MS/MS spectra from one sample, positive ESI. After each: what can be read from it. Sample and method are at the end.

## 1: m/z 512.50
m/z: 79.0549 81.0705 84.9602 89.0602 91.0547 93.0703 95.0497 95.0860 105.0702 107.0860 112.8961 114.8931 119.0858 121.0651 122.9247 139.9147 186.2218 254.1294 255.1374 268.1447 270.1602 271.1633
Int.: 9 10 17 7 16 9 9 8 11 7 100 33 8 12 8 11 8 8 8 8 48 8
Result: Likely inorganic or metal-containing ion. This scan alone may not settle the call. It comes off at 5.7 min.

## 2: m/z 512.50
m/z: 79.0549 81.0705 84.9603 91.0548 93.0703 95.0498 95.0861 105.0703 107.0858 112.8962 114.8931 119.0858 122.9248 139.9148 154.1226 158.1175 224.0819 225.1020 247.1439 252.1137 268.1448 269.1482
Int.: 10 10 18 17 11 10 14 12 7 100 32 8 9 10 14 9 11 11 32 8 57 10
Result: Likely inorganic or metal-containing ion. This scan alone may not settle the call. It comes off at 5.6 min.

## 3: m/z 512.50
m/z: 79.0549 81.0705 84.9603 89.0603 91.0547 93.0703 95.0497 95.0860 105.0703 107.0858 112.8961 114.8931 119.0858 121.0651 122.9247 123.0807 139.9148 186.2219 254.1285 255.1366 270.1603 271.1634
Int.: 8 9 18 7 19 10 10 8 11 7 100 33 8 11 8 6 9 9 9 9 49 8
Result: Likely inorganic or metal-containing ion. This scan alone may not settle the call. It comes off at 5.7 min.

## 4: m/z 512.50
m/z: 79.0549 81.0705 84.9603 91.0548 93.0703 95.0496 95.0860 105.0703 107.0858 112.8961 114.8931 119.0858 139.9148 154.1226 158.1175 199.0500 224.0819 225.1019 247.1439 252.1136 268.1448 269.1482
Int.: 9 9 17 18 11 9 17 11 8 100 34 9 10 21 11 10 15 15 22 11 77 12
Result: Likely inorganic or metal-containing ion. This scan alone may not settle the call. It comes off at 5.6 min.

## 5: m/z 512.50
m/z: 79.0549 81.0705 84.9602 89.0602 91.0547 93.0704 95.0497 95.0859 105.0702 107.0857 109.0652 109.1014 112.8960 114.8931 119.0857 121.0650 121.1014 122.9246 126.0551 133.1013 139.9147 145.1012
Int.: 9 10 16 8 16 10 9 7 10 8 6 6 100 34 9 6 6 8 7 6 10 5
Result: Likely inorganic or metal-containing ion. This scan alone may not settle the call. It comes off at 5.8 min.

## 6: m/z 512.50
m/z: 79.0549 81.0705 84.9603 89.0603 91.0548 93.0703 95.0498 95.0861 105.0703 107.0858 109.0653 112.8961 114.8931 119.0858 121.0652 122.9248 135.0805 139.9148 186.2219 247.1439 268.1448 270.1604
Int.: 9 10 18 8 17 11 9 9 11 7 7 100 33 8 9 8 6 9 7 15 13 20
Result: Likely inorganic or metal-containing ion. This scan alone may not settle the call. It comes off at 5.7 min.

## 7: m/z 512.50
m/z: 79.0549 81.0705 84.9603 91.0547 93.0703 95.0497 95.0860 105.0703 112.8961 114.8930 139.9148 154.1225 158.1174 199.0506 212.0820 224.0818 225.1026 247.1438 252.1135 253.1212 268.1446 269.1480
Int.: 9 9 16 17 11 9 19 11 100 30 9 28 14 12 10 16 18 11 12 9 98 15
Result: Likely inorganic or metal-containing ion. This scan alone may not settle the call. It comes off at 5.6 min.

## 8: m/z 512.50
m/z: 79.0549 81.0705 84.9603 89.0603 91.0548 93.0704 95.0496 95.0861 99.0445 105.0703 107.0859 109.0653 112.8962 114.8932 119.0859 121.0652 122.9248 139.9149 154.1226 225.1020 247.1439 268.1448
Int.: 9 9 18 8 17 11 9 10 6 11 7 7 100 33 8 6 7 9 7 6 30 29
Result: Likely inorganic or metal-containing ion. This scan alone may not settle the call. It comes off at 5.6 min.

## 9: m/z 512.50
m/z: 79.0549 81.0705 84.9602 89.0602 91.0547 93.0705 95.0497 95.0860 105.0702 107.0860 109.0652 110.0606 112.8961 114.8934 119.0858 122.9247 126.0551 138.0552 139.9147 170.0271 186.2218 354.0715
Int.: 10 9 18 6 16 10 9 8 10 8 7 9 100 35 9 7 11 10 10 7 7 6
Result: Likely inorganic or metal-containing ion. This scan alone may not settle the call. It comes off at 5.8 min.

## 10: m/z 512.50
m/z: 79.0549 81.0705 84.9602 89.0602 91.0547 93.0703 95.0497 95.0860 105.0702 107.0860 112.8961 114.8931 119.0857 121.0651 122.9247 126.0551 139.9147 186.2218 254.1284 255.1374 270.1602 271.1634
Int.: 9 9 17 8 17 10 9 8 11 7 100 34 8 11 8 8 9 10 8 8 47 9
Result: Likely inorganic or metal-containing ion. This scan alone may not settle the call. It comes off at 5.7 min.

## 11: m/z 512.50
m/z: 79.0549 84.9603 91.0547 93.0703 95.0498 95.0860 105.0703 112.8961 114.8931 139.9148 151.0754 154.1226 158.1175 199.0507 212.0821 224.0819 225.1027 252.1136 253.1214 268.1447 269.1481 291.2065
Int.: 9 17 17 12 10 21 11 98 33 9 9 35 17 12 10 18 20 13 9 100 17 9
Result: Likely inorganic or metal-containing ion. This scan alone may not settle the call. It comes off at 5.6 min.

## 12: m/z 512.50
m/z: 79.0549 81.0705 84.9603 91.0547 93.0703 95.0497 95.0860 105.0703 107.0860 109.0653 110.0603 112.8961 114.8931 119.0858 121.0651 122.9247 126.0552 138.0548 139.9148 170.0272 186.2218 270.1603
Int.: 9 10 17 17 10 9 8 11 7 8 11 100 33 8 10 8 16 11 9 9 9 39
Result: Likely inorganic or metal-containing ion. This scan alone may not settle the call. It comes off at 5.7 min.

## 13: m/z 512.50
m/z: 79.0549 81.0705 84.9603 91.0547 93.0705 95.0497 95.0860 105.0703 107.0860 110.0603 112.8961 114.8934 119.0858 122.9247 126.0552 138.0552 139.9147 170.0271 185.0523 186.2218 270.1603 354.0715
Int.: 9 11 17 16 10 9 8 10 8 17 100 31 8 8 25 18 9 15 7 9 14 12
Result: Likely inorganic or metal-containing ion. This scan alone may not settle the call. It comes off at 5.7 min.

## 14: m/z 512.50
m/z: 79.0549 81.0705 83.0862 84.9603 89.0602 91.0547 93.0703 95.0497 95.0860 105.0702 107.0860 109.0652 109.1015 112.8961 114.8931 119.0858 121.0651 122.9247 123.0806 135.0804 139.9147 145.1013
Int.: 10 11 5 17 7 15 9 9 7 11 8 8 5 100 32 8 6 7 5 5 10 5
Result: Likely inorganic or metal-containing ion. This scan alone may not settle the call. It comes off at 5.8 min.

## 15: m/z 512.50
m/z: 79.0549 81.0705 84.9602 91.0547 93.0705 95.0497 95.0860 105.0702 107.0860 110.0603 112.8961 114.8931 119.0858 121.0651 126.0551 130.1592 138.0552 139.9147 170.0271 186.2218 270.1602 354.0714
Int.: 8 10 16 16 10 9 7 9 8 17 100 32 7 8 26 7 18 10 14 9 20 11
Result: Likely inorganic or metal-containing ion. This scan alone may not settle the call. It comes off at 5.7 min.

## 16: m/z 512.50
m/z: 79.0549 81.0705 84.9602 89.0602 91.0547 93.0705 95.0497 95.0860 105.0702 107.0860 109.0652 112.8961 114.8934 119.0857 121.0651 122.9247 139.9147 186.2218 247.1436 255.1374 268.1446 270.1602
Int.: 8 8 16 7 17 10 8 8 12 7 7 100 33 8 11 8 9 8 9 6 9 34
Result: Likely inorganic or metal-containing ion. This scan alone may not settle the call. It comes off at 5.7 min.

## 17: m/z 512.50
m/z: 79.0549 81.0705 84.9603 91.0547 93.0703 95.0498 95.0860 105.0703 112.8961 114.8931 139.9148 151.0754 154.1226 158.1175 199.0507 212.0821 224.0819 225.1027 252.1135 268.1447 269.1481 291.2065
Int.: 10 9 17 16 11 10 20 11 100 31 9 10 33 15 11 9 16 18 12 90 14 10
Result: Likely inorganic or metal-containing ion. This scan alone may not settle the call. It comes off at 5.6 min.

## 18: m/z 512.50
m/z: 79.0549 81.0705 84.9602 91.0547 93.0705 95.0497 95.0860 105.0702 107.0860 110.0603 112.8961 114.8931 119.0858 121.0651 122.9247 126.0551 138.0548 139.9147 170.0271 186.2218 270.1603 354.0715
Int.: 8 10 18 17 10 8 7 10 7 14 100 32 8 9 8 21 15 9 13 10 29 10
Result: Likely inorganic or metal-containing ion. This scan alone may not settle the call. It comes off at 5.7 min.

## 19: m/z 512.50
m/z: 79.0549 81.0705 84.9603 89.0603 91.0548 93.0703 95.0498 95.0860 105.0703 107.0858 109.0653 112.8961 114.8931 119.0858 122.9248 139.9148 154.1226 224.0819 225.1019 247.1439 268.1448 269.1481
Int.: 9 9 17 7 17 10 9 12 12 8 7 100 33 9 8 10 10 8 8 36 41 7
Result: Likely inorganic or metal-containing ion. This scan alone may not settle the call. It comes off at 5.6 min.

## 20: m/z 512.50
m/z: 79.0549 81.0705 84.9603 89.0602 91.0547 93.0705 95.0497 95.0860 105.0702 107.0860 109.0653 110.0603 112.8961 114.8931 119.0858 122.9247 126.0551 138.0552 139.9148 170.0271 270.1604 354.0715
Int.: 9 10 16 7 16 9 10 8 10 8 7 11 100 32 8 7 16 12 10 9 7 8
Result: Likely inorganic or metal-containing ion. This scan alone may not settle the call. It comes off at 5.8 min.

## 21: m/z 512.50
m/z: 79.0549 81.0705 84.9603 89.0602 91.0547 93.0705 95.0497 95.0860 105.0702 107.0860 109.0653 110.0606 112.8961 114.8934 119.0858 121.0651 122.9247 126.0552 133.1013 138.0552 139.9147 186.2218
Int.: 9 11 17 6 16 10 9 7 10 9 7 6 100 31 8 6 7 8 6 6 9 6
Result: Likely inorganic or metal-containing ion. This scan alone may not settle the call. It comes off at 5.8 min.

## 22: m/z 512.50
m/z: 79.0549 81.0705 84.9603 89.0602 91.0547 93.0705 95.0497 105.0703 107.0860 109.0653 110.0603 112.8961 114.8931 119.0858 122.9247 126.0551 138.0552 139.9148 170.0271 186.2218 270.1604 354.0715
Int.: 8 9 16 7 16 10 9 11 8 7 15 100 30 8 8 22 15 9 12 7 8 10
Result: Likely inorganic or metal-containing ion. This scan alone may not settle the call. It comes off at 5.7 min.

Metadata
Source given for the study: Water
Material: river water passive sampler extract
Method: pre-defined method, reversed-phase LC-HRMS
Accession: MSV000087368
